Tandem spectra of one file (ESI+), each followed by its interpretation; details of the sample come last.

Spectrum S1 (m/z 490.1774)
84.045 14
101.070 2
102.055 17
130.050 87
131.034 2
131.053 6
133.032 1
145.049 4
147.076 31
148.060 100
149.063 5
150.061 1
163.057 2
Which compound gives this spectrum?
Reads as magnesium adduct ion (MgC17H30N4O11+). (p = 0.56). It comes off at 0.3 min.

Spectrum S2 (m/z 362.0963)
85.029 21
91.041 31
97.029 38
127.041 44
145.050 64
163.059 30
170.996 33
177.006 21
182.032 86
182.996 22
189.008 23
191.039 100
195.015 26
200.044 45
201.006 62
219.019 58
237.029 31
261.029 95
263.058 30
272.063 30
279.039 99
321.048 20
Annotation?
Precursor loses C6H10O5 to 200.044, C6H12O6 to 182.032. By mass alone: 97.029 C5H5O2+. Formula: undetermined. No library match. It comes off at 0.4 min.

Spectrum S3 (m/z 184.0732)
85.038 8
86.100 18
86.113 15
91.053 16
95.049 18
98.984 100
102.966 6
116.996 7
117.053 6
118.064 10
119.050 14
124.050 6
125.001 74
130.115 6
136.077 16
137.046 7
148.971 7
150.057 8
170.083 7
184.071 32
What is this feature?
Precursor loses C3H9N to 125.001. The ion is C5H15NO4P+. This scan alone may not settle the call. (p = 0.97). It comes off at 0.4 min.

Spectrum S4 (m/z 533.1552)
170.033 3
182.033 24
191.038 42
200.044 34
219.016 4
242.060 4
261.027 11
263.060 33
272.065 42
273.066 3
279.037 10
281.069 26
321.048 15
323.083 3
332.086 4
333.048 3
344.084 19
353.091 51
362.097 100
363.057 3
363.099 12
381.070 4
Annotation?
Precursor loses C6H12O6 to 353.091. Tentative formulas, best first: C20H29N4O11S+ (100% of fragment height). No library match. It comes off at 0.4 min.

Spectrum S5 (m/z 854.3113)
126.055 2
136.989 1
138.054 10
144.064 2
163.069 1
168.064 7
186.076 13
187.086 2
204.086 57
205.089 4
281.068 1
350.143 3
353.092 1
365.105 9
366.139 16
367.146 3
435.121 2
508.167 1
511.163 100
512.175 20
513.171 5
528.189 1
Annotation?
The ion is C32H56NO25+. This scan alone may not settle the call. It comes off at 0.6 min.

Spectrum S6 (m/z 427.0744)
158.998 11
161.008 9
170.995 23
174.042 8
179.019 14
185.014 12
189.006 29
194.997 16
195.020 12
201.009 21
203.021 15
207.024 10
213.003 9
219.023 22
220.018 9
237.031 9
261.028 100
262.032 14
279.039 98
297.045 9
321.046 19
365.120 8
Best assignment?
Formula: undetermined. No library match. It comes off at 0.6 min.

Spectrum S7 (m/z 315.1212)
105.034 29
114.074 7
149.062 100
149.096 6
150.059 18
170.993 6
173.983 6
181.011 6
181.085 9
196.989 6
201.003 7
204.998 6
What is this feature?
The ion is C18H19O5+. This scan alone may not settle the call. Much of the strong signal is not assigned to this ion. It comes off at 0.7 min.

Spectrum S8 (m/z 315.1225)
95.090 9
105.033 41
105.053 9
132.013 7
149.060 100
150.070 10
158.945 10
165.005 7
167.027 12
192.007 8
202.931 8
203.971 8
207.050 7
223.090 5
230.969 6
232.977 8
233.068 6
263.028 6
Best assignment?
Tentatively Diethylene glycol dibenzoate, O=C(OCCOCCOC(=O)c1ccccc1)c1ccccc1 (C18H18O5, [M+H]+). (p = 0.70). It comes off at 1.7 min.
Ranked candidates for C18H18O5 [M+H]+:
Diethylene glycol dibenzoate, O=C(OCCOCCOC(=O)c1ccccc1)c1ccccc1: 70%
something else: 30%

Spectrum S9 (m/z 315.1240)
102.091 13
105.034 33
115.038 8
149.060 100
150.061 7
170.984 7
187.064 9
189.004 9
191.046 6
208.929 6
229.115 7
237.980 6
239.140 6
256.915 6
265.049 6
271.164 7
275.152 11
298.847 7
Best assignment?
Tentatively Diethylene glycol dibenzoate, O=C(OCCOCCOC(=O)c1ccccc1)c1ccccc1 (C18H18O5, [M+H]+). This scan alone may not settle the call. (p = 0.64). It comes off at 2.3 min.
Ranked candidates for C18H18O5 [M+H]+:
Diethylene glycol dibenzoate, O=C(OCCOCCOC(=O)c1ccccc1)c1ccccc1: 64%
something else: 36%

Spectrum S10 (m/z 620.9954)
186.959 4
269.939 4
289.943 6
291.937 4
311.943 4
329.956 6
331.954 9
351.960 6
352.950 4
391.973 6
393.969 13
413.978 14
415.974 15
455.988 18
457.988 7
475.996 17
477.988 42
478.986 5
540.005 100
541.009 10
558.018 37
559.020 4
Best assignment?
Likely inorganic or metal-containing ion. (p = 0.80). It comes off at 3.1 min.

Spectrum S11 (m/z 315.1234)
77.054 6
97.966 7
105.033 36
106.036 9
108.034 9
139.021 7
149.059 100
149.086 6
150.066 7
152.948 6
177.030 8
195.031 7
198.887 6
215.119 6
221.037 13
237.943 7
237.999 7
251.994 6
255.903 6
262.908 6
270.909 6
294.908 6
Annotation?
Tentative composition C18H19O5+. It comes off at 3.4 min.

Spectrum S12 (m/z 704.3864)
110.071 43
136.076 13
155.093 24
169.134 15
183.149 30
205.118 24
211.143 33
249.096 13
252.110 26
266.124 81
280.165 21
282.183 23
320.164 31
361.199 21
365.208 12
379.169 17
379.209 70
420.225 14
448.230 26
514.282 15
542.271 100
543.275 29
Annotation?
By mass alone: 169.134 C9H17N2O+, 155.093 C6H11N4O+, 136.076 C8H10NO+, 110.071 C5H8N3+. Often a marker: 110.071 (histidine immonium); isomers are possible. Formula: undetermined. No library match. It comes off at 3.6 min.

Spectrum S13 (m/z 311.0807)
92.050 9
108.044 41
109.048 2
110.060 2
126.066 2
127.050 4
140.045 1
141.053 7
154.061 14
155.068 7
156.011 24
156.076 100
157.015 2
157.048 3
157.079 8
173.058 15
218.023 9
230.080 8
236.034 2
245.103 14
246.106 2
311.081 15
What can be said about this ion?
[M+H]+ of C12H14N4O4S, probably Sulfadimethoxine, COc1cc(NS(=O)(=O)c2ccc(N)cc2)nc(OC)n1. Class: Benzene and substituted derivatives. (p = 0.78). It comes off at 3.8 min.
Ranked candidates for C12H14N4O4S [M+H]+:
Sulfadimethoxine, COc1cc(NS(=O)(=O)c2ccc(N)cc2)nc(OC)n1: 78%
sulphamoprine, COc1cc(OC)nc(NS(=O)(=O)c2ccc(N)cc2)n1: 9%
Sulfadoxine, COc1ncnc(NS(=O)(=O)c2ccc(N)cc2)c1OC: 5%
something else: 8%

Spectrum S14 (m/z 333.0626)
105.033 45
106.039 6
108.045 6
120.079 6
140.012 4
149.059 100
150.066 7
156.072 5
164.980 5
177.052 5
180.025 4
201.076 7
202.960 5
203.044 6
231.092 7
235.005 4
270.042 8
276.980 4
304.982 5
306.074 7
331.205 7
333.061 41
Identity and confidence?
Tentatively Sulfadimethoxine, COc1cc(NS(=O)(=O)c2ccc(N)cc2)nc(OC)n1 (C12H14N4O4S, [M+Na]+). Another ion of the same compound would help confirm this. (p = 0.52). It comes off at 3.9 min.

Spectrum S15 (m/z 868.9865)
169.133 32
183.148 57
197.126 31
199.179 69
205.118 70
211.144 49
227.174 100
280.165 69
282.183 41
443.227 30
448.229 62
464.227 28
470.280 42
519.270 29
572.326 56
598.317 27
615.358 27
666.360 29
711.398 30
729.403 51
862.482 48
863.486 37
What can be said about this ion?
Formula: undetermined. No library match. It comes off at 4.3 min.

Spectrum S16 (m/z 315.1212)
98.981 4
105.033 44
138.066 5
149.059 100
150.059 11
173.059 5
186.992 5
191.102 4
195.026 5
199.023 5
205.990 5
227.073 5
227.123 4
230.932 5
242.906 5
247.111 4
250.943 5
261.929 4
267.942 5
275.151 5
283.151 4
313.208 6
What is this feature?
Tentatively Diethylene glycol dibenzoate, O=C(OCCOCCOC(=O)c1ccccc1)c1ccccc1 (C18H18O5, [M+H]+). This scan alone may not settle the call. (p = 0.55). It comes off at 4.8 min.
Ranked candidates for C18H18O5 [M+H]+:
Diethylene glycol dibenzoate, O=C(OCCOCCOC(=O)c1ccccc1)c1ccccc1: 55%
something else: 45%

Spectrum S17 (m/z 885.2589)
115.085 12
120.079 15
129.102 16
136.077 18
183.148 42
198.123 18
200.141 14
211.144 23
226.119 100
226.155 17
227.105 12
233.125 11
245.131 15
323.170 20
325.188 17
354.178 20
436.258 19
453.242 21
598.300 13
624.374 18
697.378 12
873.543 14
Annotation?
By mass alone: 129.102 C6H13N2O+. Formula: undetermined. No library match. It comes off at 5.1 min.

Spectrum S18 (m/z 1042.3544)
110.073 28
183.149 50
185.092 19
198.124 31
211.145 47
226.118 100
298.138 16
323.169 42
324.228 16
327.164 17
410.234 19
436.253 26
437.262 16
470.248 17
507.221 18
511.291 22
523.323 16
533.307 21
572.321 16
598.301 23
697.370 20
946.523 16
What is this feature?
Formula: undetermined. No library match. It comes off at 5.1 min.

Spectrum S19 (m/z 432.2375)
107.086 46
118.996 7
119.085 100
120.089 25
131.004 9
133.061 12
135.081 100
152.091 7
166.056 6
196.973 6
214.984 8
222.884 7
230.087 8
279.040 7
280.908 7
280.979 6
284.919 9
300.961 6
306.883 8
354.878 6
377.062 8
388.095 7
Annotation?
The ion is C24H34NO6+. This scan alone may not settle the call. (p = 0.97). It comes off at 5.8 min.

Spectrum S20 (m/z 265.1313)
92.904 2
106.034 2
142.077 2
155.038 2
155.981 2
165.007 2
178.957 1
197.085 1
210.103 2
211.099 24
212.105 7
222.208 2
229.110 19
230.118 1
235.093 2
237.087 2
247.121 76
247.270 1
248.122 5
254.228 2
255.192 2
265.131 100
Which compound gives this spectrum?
Precursor loses H2O to 247.121, 2 H2O to 229.110, 3 H2O to 211.099. Tentative formulas, best first: C10H22N2O4P+ (55% of fragment height). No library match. It comes off at 6.1 min.

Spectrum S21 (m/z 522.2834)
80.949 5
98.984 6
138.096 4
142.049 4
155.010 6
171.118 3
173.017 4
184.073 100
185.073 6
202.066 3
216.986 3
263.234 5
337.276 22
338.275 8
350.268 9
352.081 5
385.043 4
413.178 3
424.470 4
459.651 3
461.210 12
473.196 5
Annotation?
Tentative composition C24H45NO9P+. Class: Glycerophospholipids. (p = 0.64). It comes off at 6.3 min.

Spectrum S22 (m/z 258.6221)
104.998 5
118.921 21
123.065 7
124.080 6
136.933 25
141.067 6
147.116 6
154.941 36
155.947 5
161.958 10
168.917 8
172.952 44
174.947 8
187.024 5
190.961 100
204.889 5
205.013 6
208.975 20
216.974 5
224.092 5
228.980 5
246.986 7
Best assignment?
Likely inorganic or metal-containing ion. (p = 0.80). It comes off at 6.3 min.

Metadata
Species: Homo sapiens
Acquired on: maXis
This injection: clinical group: healthy; material: breast milk; method: positive ESI, C18 RP-UPLC, maXis Impact, 5 uL injection; extract: methanol-water (4:1)
MassIVE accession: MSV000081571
